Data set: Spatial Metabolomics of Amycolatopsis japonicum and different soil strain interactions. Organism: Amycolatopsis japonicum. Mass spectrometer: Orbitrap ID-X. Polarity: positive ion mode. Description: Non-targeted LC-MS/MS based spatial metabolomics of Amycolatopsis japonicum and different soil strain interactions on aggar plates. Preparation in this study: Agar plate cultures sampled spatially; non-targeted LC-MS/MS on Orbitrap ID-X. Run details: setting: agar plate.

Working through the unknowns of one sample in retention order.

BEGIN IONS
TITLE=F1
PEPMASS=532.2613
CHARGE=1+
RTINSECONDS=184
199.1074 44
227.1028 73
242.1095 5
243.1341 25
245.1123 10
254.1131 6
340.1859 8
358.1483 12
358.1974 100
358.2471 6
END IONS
Formula: undetermined. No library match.

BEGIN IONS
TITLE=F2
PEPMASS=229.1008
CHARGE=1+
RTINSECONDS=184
56.0493 4
70.0648 100 C4H8N+
72.0805 3
74.0596 3
84.0441 9 C4H6NO+
86.0961 4 C5H12N+
102.0547 3
104.0524 2
125.0707 64 C6H9N2O+
142.9816 5
153.1021 16 C8H13N2O+ (C2H4OS lost)
154.9817 8
181.0973 48 C9H13N2O2+ (CH4S lost)
END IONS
Tentatively cyclo(methionylpropyl), CSCCC1NC(=O)C2CCCN2C1=O or a related isomer (C10H16N2O2S, [M+H]+).
Candidates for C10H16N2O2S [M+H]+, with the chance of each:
  cyclo(methionylpropyl), CSCCC1NC(=O)C2CCCN2C1=O (55%)
  other (45%)

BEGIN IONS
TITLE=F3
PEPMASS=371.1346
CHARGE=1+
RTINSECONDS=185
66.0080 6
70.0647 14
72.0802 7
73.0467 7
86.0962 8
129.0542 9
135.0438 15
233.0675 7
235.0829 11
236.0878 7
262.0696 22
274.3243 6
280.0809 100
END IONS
By mass alone: 129.0542 C6H9O3+, 86.0962 C5H12N+, 72.0802 C4H10N+, 70.0647 C4H8N+. Formula: undetermined. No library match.

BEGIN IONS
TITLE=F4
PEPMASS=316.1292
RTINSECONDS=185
62.0598 6 C2H8NO+
70.0651 2
81.0697 9 C6H9+
84.0441 8 C4H6NO+
84.0807 5 C5H10N+
86.0962 19 C5H12N+
102.0911 100 C5H12NO+
115.0387 5 C5H7O3+
123.1166 21
128.1068 3
130.0651 11 C9H8N+
132.0807 5 C9H10N+
146.0600 4 C9H8NO+
188.0707 16 C11H10NO2+
199.1808 3
END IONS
Tentative composition C16H18N3O4+.
Candidates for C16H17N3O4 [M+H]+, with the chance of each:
  PyroGlu-Trp, O=C1CCC(C(=O)NC(Cc2c[nH]c3ccccc23)C(=O)O)N1 (41%)
  other (59%)

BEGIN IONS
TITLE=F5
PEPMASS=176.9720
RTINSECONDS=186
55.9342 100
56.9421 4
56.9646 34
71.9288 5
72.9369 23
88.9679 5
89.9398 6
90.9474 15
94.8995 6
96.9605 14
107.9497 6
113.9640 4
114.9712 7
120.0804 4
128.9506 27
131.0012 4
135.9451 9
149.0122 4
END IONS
Reads as inorganic or metal-containing ion.

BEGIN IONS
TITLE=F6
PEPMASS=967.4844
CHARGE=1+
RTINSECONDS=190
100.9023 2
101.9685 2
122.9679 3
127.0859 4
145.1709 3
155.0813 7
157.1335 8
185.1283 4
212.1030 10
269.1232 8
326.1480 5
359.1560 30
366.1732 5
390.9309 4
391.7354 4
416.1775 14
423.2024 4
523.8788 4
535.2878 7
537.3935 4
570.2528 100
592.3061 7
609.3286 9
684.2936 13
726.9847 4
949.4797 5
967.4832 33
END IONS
By mass alone: 157.1335 C8H17N2O+, 155.0813 C7H11N2O2+. Formula: undetermined. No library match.

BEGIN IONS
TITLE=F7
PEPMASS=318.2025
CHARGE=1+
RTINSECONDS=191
60.0446 13 C2H6NO+
72.0810 52 C4H10N+
86.0967 30 C5H12N+
86.9542 4
87.0555 14 C3H7N2O+
102.1401 3
114.0916 14 C6H12NO+
159.1137 100
173.1303 10
187.1090 10
297.8778 4
END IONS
Ion C14H28N3O5+, likely [M+H]+ of C14H27N3O5; structure open. Class: Carboxylic acids and derivatives.
Candidates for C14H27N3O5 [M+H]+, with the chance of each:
  Ser-Val-Leu, CC(C)CC(NC(=O)C(NC(=O)C(N)CO)C(C)C)C(=O)O (15%)
  Ser-Val-Ile, CCC(C)C(NC(=O)C(NC(=O)C(N)CO)C(C)C)C(=O)O (12%)
  other (73%)

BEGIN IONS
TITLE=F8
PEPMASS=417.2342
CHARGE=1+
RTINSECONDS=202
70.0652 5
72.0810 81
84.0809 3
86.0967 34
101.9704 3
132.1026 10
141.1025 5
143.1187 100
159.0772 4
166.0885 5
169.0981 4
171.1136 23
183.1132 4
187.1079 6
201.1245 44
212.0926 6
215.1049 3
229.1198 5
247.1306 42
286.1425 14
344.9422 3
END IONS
Ion formula C18H33N4O7+; adduct and structure open. A better scan would help confirm this.

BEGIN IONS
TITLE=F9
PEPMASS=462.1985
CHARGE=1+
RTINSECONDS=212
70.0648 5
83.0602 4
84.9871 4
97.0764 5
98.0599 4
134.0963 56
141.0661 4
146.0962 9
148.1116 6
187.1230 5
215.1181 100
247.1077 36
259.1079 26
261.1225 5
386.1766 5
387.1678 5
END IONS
By mass alone: 148.1116 C10H14N+, 146.0962 C10H12N+, 134.0963 C9H12N+. Formula: undetermined. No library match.

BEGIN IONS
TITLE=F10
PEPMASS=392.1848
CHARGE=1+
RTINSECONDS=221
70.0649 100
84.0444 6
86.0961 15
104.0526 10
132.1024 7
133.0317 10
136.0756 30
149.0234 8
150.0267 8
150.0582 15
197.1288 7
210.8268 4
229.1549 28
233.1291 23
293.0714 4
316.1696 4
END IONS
By mass alone: 136.0756 C8H10NO+, 86.0961 C5H12N+, 84.0444 C4H6NO+, 70.0649 C4H8N+. Ranked ion formulas (unconfirmed): C16H30N3O6S+, score 0.16. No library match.

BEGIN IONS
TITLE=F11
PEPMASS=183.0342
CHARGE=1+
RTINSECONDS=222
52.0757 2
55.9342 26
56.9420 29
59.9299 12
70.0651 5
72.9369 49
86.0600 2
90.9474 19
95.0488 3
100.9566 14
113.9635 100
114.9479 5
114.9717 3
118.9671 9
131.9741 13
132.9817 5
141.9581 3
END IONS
Reads as inorganic or metal-containing ion.

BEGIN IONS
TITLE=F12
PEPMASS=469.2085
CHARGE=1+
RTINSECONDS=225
70.0647 6 C4H8N+
74.0597 8 C3H8NO+
130.0649 64 C9H8N+
132.0806 14 C9H10N+
136.0753 8 C8H10NO+
144.0806 8 C10H10N+
159.0915 100 C10H11N2+
165.0545 5 C9H9O3+
170.0600 21 C11H8NO+
170.0965 20 C12H12N+
171.0920 4 C11H11N2+
182.0813 19 C9H12NO3+
187.0867 9 C11H11N2O+
188.1068 5 C12H14NO+
197.1071 7 C13H13N2+
198.0920 5
199.0859 6 C12H11N2O+
213.1234 12 C10H17N2O3+
215.1182 17 C13H15N2O+
216.1134 13 C12H14N3O+
242.1290 19 C14H16N3O+
243.1131 12 C14H15N2O2+
253.0977 7
260.1397 20 C14H18N3O2+
271.1081 23 C15H15N2O3+
283.1296 19
288.1354 23
293.1134 7 C14H17N2O5+
END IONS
Likely CC(O)C(NC(=O)C(N)Cc1c[nH]c2ccccc12)C(=O)NC(Cc1ccc(O)cc1)C(=O)O or a close isomer (C24H28N4O6, [M+H]+). Class: Polypeptides.
Candidates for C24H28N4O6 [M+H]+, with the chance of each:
  CC(O)C(NC(=O)C(N)Cc1c[nH]c2ccccc12)C(=O)NC(Cc1ccc(O)cc1)C(=O)O (75%)
  other (25%)

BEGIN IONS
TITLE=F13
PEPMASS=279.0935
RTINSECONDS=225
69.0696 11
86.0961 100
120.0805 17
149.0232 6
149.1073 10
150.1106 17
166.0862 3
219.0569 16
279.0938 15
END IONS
Ranked ion formulas (unconfirmed): C8H15N4O7+, score 0.51. Top candidate: [M+H]+ of C8H14N4O7. If C8H15N4O7+: assigned ions: 86.0961 C5H12N+, 69.0696 C5H9+. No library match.

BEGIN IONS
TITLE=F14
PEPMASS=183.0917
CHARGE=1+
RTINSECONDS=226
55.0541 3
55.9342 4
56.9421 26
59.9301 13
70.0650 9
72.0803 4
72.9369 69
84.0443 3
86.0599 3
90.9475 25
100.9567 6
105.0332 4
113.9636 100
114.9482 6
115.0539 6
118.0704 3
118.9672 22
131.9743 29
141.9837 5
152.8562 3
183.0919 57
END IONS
Tentative composition C12H11N2+. This spectrum alone may not be enough to confirm it. Some main peaks are unassigned, so the spectrum may be mixed.

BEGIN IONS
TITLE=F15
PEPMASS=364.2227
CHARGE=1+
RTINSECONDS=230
72.0805 46 C4H10N+
120.0806 100 C8H10N+
219.1494 27 C13H19N2O+
247.1450 3
265.1548 8 C14H21N2O3+ (C5H9NO lost)
END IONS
Tentatively Val-Phe-Val, CC(C)C(N)C(=O)NC(Cc1ccccc1)C(=O)NC(C(=O)O)C(C)C or a related isomer (C19H29N3O4, [M+H]+).
Candidates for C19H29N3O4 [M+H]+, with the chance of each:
  Phe-Val-Val, CC(C)C(NC(=O)C(NC(=O)C(N)Cc1ccccc1)C(C)C)C(=O)O (30%)
  Val-Phe-Val, CC(C)C(N)C(=O)NC(Cc1ccccc1)C(=O)NC(C(=O)O)C(C)C (5%)
  other (65%)

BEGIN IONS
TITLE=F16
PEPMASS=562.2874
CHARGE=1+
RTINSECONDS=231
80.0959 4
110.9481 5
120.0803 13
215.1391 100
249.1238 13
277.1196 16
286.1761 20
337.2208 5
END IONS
By mass alone: 120.0803 C8H10N+. Formula: undetermined. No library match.

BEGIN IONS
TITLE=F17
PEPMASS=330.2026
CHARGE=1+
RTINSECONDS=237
60.0442 6 C2H6NO+
69.0697 4
72.0805 12 C4H10N+
84.0683 3
86.0961 25 C5H12N+
100.1120 9 C6H14N+
103.9716 3
110.0958 4
118.0861 10 C5H12NO2+
122.0956 4 C8H12N+
128.1067 100 C7H14NO+
129.1021 9 C6H13N2O+
139.1228 11 C8H15N2+
156.1028 4
157.1331 4
162.1782 3
167.1181 6 C9H15N2O+
171.1133 4 C8H15N2O2+
185.1279 8 C9H17N2O2+
195.1124 4
213.1229 6 C10H17N2O3+
217.1189 8
297.2175 3
END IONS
Ion C15H28N3O5+, likely [M+H]+ of C15H27N3O5; structure open.

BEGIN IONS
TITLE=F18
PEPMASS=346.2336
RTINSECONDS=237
74.0599 10 C3H8NO+
84.0440 7 C4H6NO+
86.0960 40 C5H12N+
95.0585 4
101.0707 18 C4H9N2O+
142.1228 7 C8H16NO+
143.1182 11 C7H15N2O+
184.0295 5
187.1441 100 C9H19N2O2+
215.1401 9
278.8217 4
289.7865 4
END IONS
Tentatively Thr-Ile-Leu, CCC(C)C(NC(=O)C(N)C(C)O)C(=O)NC(CC(C)C)C(=O)O or a related isomer (C16H31N3O5, [M+H]+). Class: Polypeptides.
Candidates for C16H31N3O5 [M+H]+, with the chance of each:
  Thr-Ile-Leu, CCC(C)C(NC(=O)C(N)C(C)O)C(=O)NC(CC(C)C)C(=O)O (9%)
  Thr-Ile-Ile, CCC(C)C(NC(=O)C(NC(=O)C(N)C(C)O)C(C)CC)C(=O)O (5%)
  Thr-Leu-Leu, CC(C)CC(NC(=O)C(CC(C)C)NC(=O)C(N)C(C)O)C(=O)O (5%)
  Thr-Leu-Ile, CCC(C)C(NC(=O)C(CC(C)C)NC(=O)C(N)C(C)O)C(=O)O (4%)
  other (77%)

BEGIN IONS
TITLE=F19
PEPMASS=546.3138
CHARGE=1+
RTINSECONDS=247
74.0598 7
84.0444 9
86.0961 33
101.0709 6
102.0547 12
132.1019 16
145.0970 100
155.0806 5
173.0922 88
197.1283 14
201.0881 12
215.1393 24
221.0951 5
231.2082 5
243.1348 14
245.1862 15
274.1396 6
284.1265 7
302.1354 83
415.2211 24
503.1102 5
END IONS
Ion C25H46N5O6S+, likely [M+H]+ of C25H45N5O6S; structure open. What was isolated is the M+2 isotope of that ion.
